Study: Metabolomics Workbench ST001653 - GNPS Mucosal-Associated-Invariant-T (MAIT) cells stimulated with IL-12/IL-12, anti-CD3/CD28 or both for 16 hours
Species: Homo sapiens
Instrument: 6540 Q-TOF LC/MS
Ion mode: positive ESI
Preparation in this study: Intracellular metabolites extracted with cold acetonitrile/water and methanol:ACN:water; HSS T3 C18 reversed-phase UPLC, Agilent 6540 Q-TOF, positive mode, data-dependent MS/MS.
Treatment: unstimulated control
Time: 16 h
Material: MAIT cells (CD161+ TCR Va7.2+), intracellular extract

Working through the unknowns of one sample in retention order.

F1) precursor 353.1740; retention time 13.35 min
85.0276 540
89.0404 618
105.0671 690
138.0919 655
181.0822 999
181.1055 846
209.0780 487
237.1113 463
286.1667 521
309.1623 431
Small ions: 138.0919 C8H12NO+, 85.0276 C4H5O2+.

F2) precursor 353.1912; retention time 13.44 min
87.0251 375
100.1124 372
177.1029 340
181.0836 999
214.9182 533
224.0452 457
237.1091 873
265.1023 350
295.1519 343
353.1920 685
Small ions: 100.1124 C6H14N+.

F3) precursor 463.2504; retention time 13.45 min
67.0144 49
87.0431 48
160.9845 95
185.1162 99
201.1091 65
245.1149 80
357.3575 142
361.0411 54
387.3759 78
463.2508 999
Small ions: 87.0431 C4H7O2+.

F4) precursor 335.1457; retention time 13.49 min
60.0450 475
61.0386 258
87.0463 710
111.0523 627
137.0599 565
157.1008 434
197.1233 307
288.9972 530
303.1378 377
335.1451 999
Small ions: 157.1008 C12H13+, 60.0450 C2H6NO+.

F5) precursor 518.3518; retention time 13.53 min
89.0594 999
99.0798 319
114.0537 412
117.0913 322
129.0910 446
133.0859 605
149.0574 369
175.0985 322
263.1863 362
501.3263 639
Losses from the precursor: NH3 to 501.3263. Small ions: 133.0859 C6H13O3+, 129.0910 C7H13O2+, 117.0913 C6H13O2+, 89.0594 C4H9O2+. Commonly read as 133.0859 (polyethylene glycol unit), 89.0594 (polyethylene glycol unit), though other structures fit.

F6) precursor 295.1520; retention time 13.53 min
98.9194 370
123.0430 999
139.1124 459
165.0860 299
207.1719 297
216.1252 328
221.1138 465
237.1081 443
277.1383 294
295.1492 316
Small ions: 139.1124 C9H15O+.

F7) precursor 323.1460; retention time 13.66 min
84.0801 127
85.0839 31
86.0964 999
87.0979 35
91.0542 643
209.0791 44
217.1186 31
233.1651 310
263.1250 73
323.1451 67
Small ions: 91.0542 C7H7+, 86.0964 C5H12N+, 84.0801 C5H10N+. Commonly read as 91.0542 (benzyl or tropylium), 86.0964 (leucine or isoleucine immonium), though other structures fit.

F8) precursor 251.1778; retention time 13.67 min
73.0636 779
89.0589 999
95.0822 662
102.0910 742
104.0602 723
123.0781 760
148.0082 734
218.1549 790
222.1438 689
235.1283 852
Small ions: 89.0589 C4H9O2+. Commonly read as 89.0589 (polyethylene glycol unit), though other structures fit.

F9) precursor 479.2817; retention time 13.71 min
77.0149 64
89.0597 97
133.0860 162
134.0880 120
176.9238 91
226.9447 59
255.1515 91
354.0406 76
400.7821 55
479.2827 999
Small ions: 133.0860 C6H13O3+, 89.0597 C4H9O2+. Commonly read as 133.0860 (polyethylene glycol unit), 89.0597 (polyethylene glycol unit), though other structures fit.

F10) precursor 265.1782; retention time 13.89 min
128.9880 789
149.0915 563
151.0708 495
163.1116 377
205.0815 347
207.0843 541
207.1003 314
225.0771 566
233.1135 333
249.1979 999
Small ions: 163.1116 C11H15O+.

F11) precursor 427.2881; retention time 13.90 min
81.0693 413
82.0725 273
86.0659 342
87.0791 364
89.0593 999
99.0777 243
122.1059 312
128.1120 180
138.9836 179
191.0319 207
Small ions: 89.0593 C4H9O2+, 81.0693 C6H9+. Commonly read as 89.0593 (polyethylene glycol unit), though other structures fit.

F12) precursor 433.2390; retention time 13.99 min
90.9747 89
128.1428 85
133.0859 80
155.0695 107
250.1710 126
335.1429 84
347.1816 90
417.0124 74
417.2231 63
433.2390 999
Small ions: 133.0859 C6H13O3+, 128.1428 C8H18N+. Commonly read as 133.0859 (polyethylene glycol unit), though other structures fit.

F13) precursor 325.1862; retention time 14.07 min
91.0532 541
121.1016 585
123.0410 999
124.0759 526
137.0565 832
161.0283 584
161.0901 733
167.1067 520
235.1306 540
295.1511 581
Small ions: 124.0759 C7H10NO+, 121.1016 C9H13+, 91.0532 C7H7+. Commonly read as 91.0532 (benzyl or tropylium), though other structures fit.

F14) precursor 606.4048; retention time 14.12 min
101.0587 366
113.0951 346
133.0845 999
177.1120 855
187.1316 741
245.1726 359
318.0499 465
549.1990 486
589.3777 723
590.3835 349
Losses from the precursor: NH3 to 589.3777.

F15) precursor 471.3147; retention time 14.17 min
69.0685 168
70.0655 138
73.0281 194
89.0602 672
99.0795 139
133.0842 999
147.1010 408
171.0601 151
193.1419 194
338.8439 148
Small ions: 89.0602 C4H9O2+, 73.0281 C3H5O2+, 70.0655 C4H8N+. Commonly read as 89.0602 (polyethylene glycol unit), though other structures fit.
